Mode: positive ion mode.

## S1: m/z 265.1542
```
84.045	70 [C4H6NO+ (loss of C10H15NO2)]
85.042	66
86.097	68 [C5H12N+ (loss of C9H9NO3)]
94.066	79 [C6H8N+ (loss of C8H13NO3)]
97.062	75
103.055	348 [C8H7+ (loss of C6H14N2O3)]
104.058	66
107.048	115 [C7H7O+ (loss of C7H14N2O2)]
110.071	121
120.081	999 [C8H10N+ (loss of C6H11NO3)]
121.085	211
130.084	86
134.068	82
136.072	77
137.079	71
140.084	84
146.060	64 [C9H8NO+ (loss of C5H13NO2)]
158.096	88 [C11H12N+ (loss of C3H9NO3)]
164.095	64
169.103	68
175.117	145
193.099	66 [C10H13N2O2+ (loss of C4H8O)]
195.084	68
201.106	77
202.029	68
213.086	114
219.080	71
259.138	73
```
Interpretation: Tentatively Phenylalanylvaline, CC(C)C(NC(=O)C(N)Cc1ccccc1)C(=O)O or a related isomer (C14H20N2O3, [M+H]+). Class: Carboxylic acids and derivatives. Confidence 0.56. RT = 1.7 min.
Chance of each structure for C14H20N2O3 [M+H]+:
  Phenylalanylvaline, CC(C)C(NC(=O)C(N)Cc1ccccc1)C(=O)O: 0.10
  something else: 0.90

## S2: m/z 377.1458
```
84.082	256 [C5H10N+]
86.099	331
102.056	259 [C4H8NO2+]
104.053	206
120.080	999 [C8H10N+]
130.085	254
136.076	259 [C8H10NO+]
143.058	182
143.120	203
157.076	211 [C10H9N2+]
158.088	184
161.099	195
164.110	192
167.084	302 [C13H11+]
171.118	240 [C13H15+]
172.085	366
185.098	182
185.128	190 [C9H17N2O2+ (loss of C8H4N2O4)]
189.103	190 [C11H13N2O+ (loss of C6H8N2O5)]
209.126	208
216.078	222 [C11H10N3O2+ (loss of C6H11NO4)]
235.129	200
241.112	198
243.088	991
244.092	289
244.163	315
252.131	187
377.144	297 [C17H21N4O6+ (precursor)]
```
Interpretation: [M+H]+ of C17H20N4O6; best candidate, uncertain: Riboflavin, Cc1cc2nc3c(=O)[nH]c(=O)nc-3n(CC(O)C(O)C(O)CO)c2cc1C. Confidence 0.58. RT = 1.9 min.
Chance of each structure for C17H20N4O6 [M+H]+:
  Riboflavin, Cc1cc2nc3c(=O)[nH]c(=O)nc-3n(CC(O)C(O)C(O)CO)c2cc1C: 0.58
  something else: 0.42

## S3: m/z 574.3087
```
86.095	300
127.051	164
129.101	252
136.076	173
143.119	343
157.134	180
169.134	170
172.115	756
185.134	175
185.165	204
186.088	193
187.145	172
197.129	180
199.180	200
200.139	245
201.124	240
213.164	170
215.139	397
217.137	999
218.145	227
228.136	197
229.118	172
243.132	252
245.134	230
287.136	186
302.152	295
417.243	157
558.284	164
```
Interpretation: Small ions: 143.119 C7H15N2O+, 86.095 C5H12N+. Often a marker: 86.095 (leucine or isoleucine immonium); isomers are possible. No confident formula. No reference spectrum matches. RT = 1.9 min

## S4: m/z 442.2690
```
86.096	116 [C5H12N+]
107.045	106 [C2H7N2O3+]
120.081	142 [C8H10N+]
124.041	113
130.089	108
136.075	147 [C8H10NO+]
147.114	105 [C6H15N2O2+]
149.063	138
155.084	112
157.132	224
159.119	136
169.138	112
183.146	120
185.128	115 [C9H17N2O2+]
187.143	143 [C9H19N2O2+]
193.101	98 [C15H13+]
197.132	150 [C15H17+]
201.123	175 [C9H17N2O3+]
205.134	287 [C12H17N2O+]
206.117	999 [C12H16NO2+]
207.124	146
215.143	181 [C15H19O+]
216.139	244 [C14H18NO+]
229.151	131
277.191	197 [C16H25N2O2+ (loss of C9H11NO2)]
280.138	106
294.218	165 [C16H28N3O2+ (loss of C9H8O2)]
442.267	142 [C25H36N3O4+ (precursor)]
```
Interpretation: Ion C25H36N3O4+, likely [M+H]+ of C25H35N3O4; structure open. Class: Phenols. This scan alone may not settle the call. Confidence 0.78. RT = 2.0 min.
Chance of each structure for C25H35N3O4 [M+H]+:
  NCCCCN(CCCNC(=O)CCc1ccc(O)cc1)C(=O)CCc1ccc(O)cc1 (in silico): 0.11
  O=C(CCc1ccc(O)cc1)NCCCCNCCCNC(=O)CCc1ccc(O)cc1 (in silico): 0.04
  something else: 0.85

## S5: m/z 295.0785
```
84.083	115
85.086	78
86.096	138 [C5H12N+]
91.056	64
101.070	68
103.054	65 [C8H7+ (loss of C2H12N2O4S2)]
108.012	216 [C2H6NO2S+ (loss of C8H13NO2S)]
110.024	72 [C5H4NO2+ (loss of C5H15NO2S2)]
119.048	81
120.081	215 [C8H10N+ (loss of C2H9NO4S2)]
123.082	96 [C8H11O+ (loss of C2H8N2O3S2)]
126.022	999 [C2H8NO3S+ (loss of C8H11NOS)]
129.063	64
129.103	104 [C6H13N2O+ (loss of C4H6O3S2)]
130.030	82
130.087	219 [C6H12NO2+ (loss of C4H7NO2S2)]
136.077	86 [C8H10NO+ (loss of C2H9NO3S2)]
141.104	84
142.069	279 [C7H12NS+ (loss of C3H7NO4S)]
143.073	108
147.117	67
158.091	70
193.991	153
202.113	90
212.005	565 [C5H10NO4S2+ (loss of C5H9N)]
213.008	84
214.000	91 [C8H8NO2S2+ (loss of C2H11NO2)]
295.077	211 [C10H19N2O4S2+ (precursor)]
```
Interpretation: Ion C10H19N2O4S2+, likely [M+H]+ of C10H18N2O4S2; structure open. Confidence 0.75. RT = 1.9 min.
Chance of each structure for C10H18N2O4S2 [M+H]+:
  CCC(C)C1=NC(C(=O)NCCS(=O)(=O)O)CS1: 0.48
  something else: 0.52

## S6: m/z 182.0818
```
77.041	117
86.096	68
91.054	999 [C7H7+ benzyl/tropylium]
92.039	78
92.057	105
93.057	63
95.048	290
96.054	90
107.049	255 [C7H7O+ hydroxybenzyl]
109.051	80
110.071	66
111.048	63
115.059	66
119.050	440 [C8H7O+ (loss of CH5NO2)]
123.042	238
127.069	76
130.086	59
134.057	65
136.075	374 [C8H10NO+ tyrosine immonium]
137.081	93
142.049	65 [C6H8NO3+ (loss of C3H4)]
144.056	61
147.044	121 [C9H7O2+ (loss of H2O + NH3)]
153.957	68
157.007	63
165.057	104
172.042	61
172.997	66
```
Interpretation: Likely Tyrosine, NC(Cc1ccc(O)cc1)C(=O)O (C9H11NO3, [M+H]+). Class: Carboxylic acids and derivatives. This scan alone may not settle the call. Confidence 0.85. RT = 0.5 min.
Chance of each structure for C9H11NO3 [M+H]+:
  Tyrosine, NC(Cc1ccc(O)cc1)C(=O)O: 0.85
  something else: 0.15

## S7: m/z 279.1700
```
87.102	69
91.054	102 [C7H7+ (loss of C8H16N2O3)]
103.054	379 [C8H7+ (loss of C7H16N2O3)]
105.034	60 [C7H5O+ (loss of C8H18N2O2)]
109.103	65
110.069	110
117.071	71 [C9H9+ (loss of C6H14N2O3)]
120.082	999 [C8H10N+ (loss of C7H13NO3)]
121.084	103
131.057	60
135.079	58
136.077	108 [C8H10NO+ (loss of C7H13NO2)]
150.101	56
154.024	60
156.070	66
156.120	84
157.137	58
174.030	65
175.046	69
194.083	56 [C10H12NO3+ (loss of C5H11N)]
200.149	56
204.141	90
206.109	58
213.106	58
220.123	58
224.132	60
252.114	61
258.167	60
```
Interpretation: Ion C15H23N2O3+, likely [M+H]+ of C15H22N2O3; structure open. Class: Carboxylic acids and derivatives. Confidence 0.89. RT = 2.0 min

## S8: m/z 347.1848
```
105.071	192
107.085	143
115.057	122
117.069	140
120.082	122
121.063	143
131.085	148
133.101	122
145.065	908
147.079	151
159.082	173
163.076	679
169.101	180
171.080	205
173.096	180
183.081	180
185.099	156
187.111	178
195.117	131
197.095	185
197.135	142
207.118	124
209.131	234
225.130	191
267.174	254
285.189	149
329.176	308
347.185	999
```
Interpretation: Losses from the precursor: H2O to 329.176. Small ions: 169.101 C13H13+, 133.101 C10H13+, 120.082 C8H10N+, 105.071 C8H9+. No confident formula. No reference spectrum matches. RT = 2.0 min

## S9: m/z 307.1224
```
86.097	74 [C5H12N+]
111.006	82
111.044	128 [C6H7O2+ (loss of C8H12N4S)]
116.070	145 [C5H10NO2+ (loss of C9H9N3S)]
122.071	999 [C6H8N3+ (loss of C8H11NO2S)]
124.032	59
126.043	60
129.058	62
129.107	120
139.003	117
141.022	62 [C4H5N4S+ (loss of C10H14O2)]
144.048	485 [C6H10NOS+ (loss of C8H9N3O)]
145.050	77
152.073	59
155.035	269
164.081	197 [C8H10N3O+ (loss of C6H9NOS)]
170.060	92 [C11H8NO+ (loss of C3H11N3OS)]
173.131	135
175.122	109
176.075	65 [C7H14NO2S+ (loss of C7H5N3)]
183.031	223
185.037	82 [C7H9N2O2S+ (loss of C7H10N2)]
201.076	59 [C10H9N4O+ (loss of C4H10OS)]
218.103	63
229.072	285 [C11H9N4O2+ (loss of C3H10S)]
236.994	59
241.083	63
292.128	59
```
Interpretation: Ion formula probably C14H19N4O2S+. Confidence 0.52. RT = 0.6 min.
Chance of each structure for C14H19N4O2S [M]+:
  CC(=O)OCCc1sc[n+](Cc2cnc(C)nc2N)c1C: 0.07
  CC(=O)Nc1ccc(C[n+]2csc(CCO)c2C)c(N)n1: 0.04
  something else: 0.89

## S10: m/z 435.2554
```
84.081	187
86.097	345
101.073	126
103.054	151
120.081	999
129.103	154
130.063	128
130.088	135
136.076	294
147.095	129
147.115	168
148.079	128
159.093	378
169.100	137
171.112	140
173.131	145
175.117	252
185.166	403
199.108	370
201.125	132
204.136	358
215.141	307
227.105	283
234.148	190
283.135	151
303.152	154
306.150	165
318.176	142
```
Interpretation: Small ions: 120.081 C8H10N+, 103.054 C8H7+, 86.097 C5H12N+, 84.081 C5H10N+. Often a marker: 120.081 (phenylalanine immonium), 86.097 (leucine or isoleucine immonium), 84.081 (lysine or pipecolate immonium); isomers are possible. No confident formula. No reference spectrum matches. RT = 1.9 min

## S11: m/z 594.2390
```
126.022	244 [C2H8NO3S+]
133.101	44 [C10H13+]
183.119	47 [C14H15+]
199.148	73 [C15H19+]
208.065	291 [C7H14NO4S+]
209.067	43
209.132	50 [C16H17+]
211.149	47 [C16H19+]
225.164	75 [C17H21+]
227.143	149 [C16H19O+]
229.158	143 [C16H21O+]
243.175	97 [C17H23O+]
253.160	113 [C18H21O+]
317.227	129 [C24H29+]
318.231	50
335.237	809 [C24H31O+]
336.240	220
337.244	65
352.156	66
353.247	352 [C24H33O2+]
354.251	126
460.250	473
461.252	157
462.263	74
478.260	999
479.263	257
480.264	75
496.271	52 [C26H42NO6S+ (loss of H2O4S)]
```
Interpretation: Ion C26H44NO10S2+, likely [M+H]+ of C26H43NO10S2; structure open. Confidence 0.86. RT = 2.0 min.
Chance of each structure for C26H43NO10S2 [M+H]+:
  CC(CCC(=O)NCCS(=O)(=O)O)C1CCC2C3C(=O)CC4CC(OS(=O)(=O)O)CCC4(C)C3CC(O)C12C (in silico): 0.04
  CC(CCC(=O)NCCS(=O)(=O)O)C1CCC2C3C(OS(=O)(=O)O)CC4CC(=O)CCC4(C)C3CC(O)C12C (in silico): 0.03
  CC(CCC(=O)NCCS(=O)(=O)O)C1CCC2C3C(O)CC4CC(=O)CCC4(C)C3CC(OS(=O)(=O)O)C12C (in silico): 0.03
  something else: 0.90

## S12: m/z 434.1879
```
112.040	161 [C5H6NO2+]
127.086	360 [C6H11N2O+]
146.027	120 [C5H8NO2S+]
159.060	110 [C6H11N2OS+]
169.071	139 [C6H9N4O2+]
169.098	641 [C8H13N2O2+]
193.042	110 [C9H9N2OS+]
198.161	134 [C10H20N3O+]
201.069	617
203.073	110
212.160	120
215.088	129 [C14H15S+]
217.099	98 [C12H13N2O2+]
218.096	118
235.054	101 [C11H11N2O2S+ (loss of C6H21N3O2S)]
257.199	144 [C12H25N4O2+ (loss of C5H7NO2S2)]
266.101	120
267.178	135
271.168	113 [C13H23N2O4+ (loss of C4H9N3S2)]
272.145	158
281.199	99
289.169	103 [C12H25N4O2S+ (loss of C5H7NO2S)]
306.130	266
323.157	142
374.176	211
392.180	135 [C15H30N5O3S2+ (loss of C2H2O)]
416.173	149
434.187	999 [C17H32N5O4S2+ (precursor)]
```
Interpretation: Ion C17H32N5O4S2+, likely [M+H]+ of C17H31N5O4S2; structure open. This scan alone may not settle the call. Confidence 0.77. RT = 0.6 min

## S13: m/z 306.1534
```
86.094	157
95.054	90
111.045	417 [C6H7O2+ (loss of C7H17NO5)]
113.025	200 [C5H5O3+ (loss of C8H19NO4)]
122.070	282
134.030	78
136.044	85
137.065	85
139.003	208
139.041	78 [C7H7O3+ (loss of C6H17NO4)]
140.075	78
144.046	81
155.034	771 [C7H7O4+ (loss of C6H17NO3)]
157.013	219 [C6H5O5+ (loss of C7H19NO2)]
157.044	169
167.024	106
168.077	76
183.028	999
184.031	242
185.038	94
185.086	94
189.075	99 [C8H13O5+ (loss of C5H11NO2)]
218.103	139 [C9H16NO5+ (loss of C4H8O2)]
229.071	508 [C10H13O6+ (loss of C3H11NO)]
231.078	101
260.146	86
287.092	85
306.155	201 [C13H24NO7+ (precursor)]
```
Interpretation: Ion formula probably C13H24NO7+. Confidence 0.52. RT = 0.7 min

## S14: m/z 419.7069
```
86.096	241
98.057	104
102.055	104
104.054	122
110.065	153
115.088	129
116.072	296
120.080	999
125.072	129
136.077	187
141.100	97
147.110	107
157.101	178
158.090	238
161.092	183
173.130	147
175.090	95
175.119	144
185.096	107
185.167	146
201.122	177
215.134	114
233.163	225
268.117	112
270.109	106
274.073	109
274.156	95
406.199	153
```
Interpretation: Small ions: 136.077 C8H10NO+, 116.072 C5H10NO2+, 115.088 C5H11N2O+, 102.055 C4H8NO2+, 86.096 C5H12N+. Often a marker: 136.077 (tyrosine immonium), 86.096 (leucine or isoleucine immonium); isomers are possible. No confident formula. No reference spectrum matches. RT = 1.8 min

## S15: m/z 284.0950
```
95.087	110 [C7H11+ (loss of C6H7NO4S)]
102.058	125
103.051	134
120.079	162
130.072	130
139.050	471
147.111	132
162.037	101 [C9H8NS+ (loss of C4H10O4)]
174.089	160
177.062	201
178.068	164 [C10H12NS+ (loss of C3H6O4)]
186.092	138 [C12H12NO+ (loss of CH6O3S)]
187.102	246
192.085	434 [C11H14NS+ (loss of C2H4O4)]
194.079	110
205.061	108
207.074	114
220.078	999 [C12H14NOS+ (loss of CH2O2 + H2O)]
221.086	322
224.076	136 [C11H14NO2S+ (loss of C2H4O2)]
227.147	102
238.088	142
239.091	99
244.167	101
266.087	399 [C13H16NO3S+ (loss of H2O)]
267.094	114
268.072	160
284.098	280 [C13H18NO4S+ (precursor)]
```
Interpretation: Ion C13H18NO4S+, likely [M+H]+ of C13H17NO4S; structure open. This scan alone may not settle the call. Confidence 0.85. RT = 1.8 min

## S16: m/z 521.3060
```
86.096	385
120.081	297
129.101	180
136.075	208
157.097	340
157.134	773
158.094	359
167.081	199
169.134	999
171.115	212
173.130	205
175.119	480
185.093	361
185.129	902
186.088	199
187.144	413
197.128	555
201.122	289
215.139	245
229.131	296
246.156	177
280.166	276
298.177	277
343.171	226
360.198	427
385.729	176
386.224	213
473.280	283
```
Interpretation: Small ions: 120.081 C8H10N+, 86.096 C5H12N+. Often a marker: 120.081 (phenylalanine immonium), 86.096 (leucine or isoleucine immonium); isomers are possible. No confident formula. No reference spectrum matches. RT = 1.9 min

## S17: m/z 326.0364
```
120.080	115
130.087	90
136.073	95
147.112	109
162.011	98 [C7H4N3S+ (loss of C4H8N2O3S)]
220.030	145 [C8H6N5OS+ (loss of C3H6O2S)]
232.029	279 [C9H6N5OS+ (loss of C2H6O2S)]
233.038	954
234.041	193
234.974	121
246.045	771 [C10H8N5OS+ (loss of CH4O2S)]
247.049	109
252.003	164
252.989	110
260.022	275
261.030	444
262.039	128 [C10H8N5O2S+ (loss of CH4OS)]
264.001	248 [C9H6N5OS2+ from *c1sc2nc3nc(N)[nH]c(=O)c3nc2c1SC]
265.010	186
277.013	124
279.025	221
279.994	999 [C9H6N5O2S2+ (loss of C2H6O)]
281.987	101
295.022	246
308.029	316 [C11H10N5O2S2+ (loss of H2O)]
309.032	110
310.027	109
326.035	112 [C11H12N5O3S2+ (precursor)]
```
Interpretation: Likely Urothion, CSc1c(C(O)CO)sc2nc3nc(N)[nH]c(=O)c3nc12 (C11H11N5O3S2, [M+H]+). Confidence 0.76. RT = 1.6 min.
Chance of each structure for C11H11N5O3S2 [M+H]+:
  Urothion, CSc1c(C(O)CO)sc2nc3nc(N)[nH]c(=O)c3nc12: 0.76
  something else: 0.24

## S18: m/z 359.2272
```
84.044	180 [C4H6NO+]
95.084	175
102.057	175
107.083	175 [C3H11N2O2+]
109.066	194 [C7H9O+]
110.072	240 [C5H8N3+]
120.080	170 [C8H10N+]
129.106	276
130.086	175 [C6H12NO2+]
131.120	194
136.075	369 [C8H10NO+]
138.091	278 [C8H12NO+]
143.116	192
152.108	204 [C9H14NO+]
156.100	208
157.102	213 [C12H13+]
165.094	185
166.093	180
182.129	441 [C9H16N3O+ (loss of C7H15NO4)]
183.113	999 [C9H15N2O2+ (loss of C7H16N2O3)]
184.117	247
196.145	175 [C10H18N3O+ (loss of C6H13NO4)]
197.131	182
201.119	204
224.136	196
228.136	436 [C10H18N3O3+ (loss of C6H13NO2)]
229.118	496 [C10H17N2O4+ (loss of C6H14N2O)]
267.170	251 [C14H23N2O3+ (loss of C2H8N2O2)]
```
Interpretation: Ion C16H31N4O5+, likely [M+H]+ of C16H30N4O5; structure open. This scan alone may not settle the call. Confidence 0.92. RT = 1.8 min.
Chance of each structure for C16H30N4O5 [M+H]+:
  Ile-Gln-Val, CCC(C)C(N)C(=O)NC(CCC(N)=O)C(=O)NC(C(=O)O)C(C)C: 0.17
  Leu-Gln-Val, CC(C)CC(N)C(=O)NC(CCC(N)=O)C(=O)NC(C(=O)O)C(C)C: 0.08
  something else: 0.75

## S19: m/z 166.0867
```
77.040	25
78.043	38
84.079	23
91.054	165 [C7H7+ benzyl/tropylium]
93.067	66
94.074	26
101.030	29
102.047	48
103.055	999 [C8H7+ (loss of CH5NO2)]
104.057	78
104.960	20
107.048	42
109.076	26
118.063	39
120.081	739 [C8H10N+ phenylalanine immonium]
120.962	23
121.084	63
148.087	27
152.036	22
```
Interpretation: Likely Phenylalanine, NC(Cc1ccccc1)C(=O)O (C9H11NO2, [M+H]+). Class: Carboxylic acids and derivatives. This scan alone may not settle the call. Confidence 0.90. RT = 0.6 min.
Chance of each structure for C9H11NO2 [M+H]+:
  Phenylalanine, NC(Cc1ccccc1)C(=O)O: 0.90
  something else: 0.10

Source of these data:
Species: Mus musculus
Mass spectrometer: impact
Study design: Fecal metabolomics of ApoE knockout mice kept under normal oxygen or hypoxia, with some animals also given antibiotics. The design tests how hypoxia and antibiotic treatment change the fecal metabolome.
Material: feces
Genotype: ApoE knockout
Project: ApoE-Knockout Mice Hypoxia Antibiotics
Keywords: Fecal, Mouse, Hypoxia
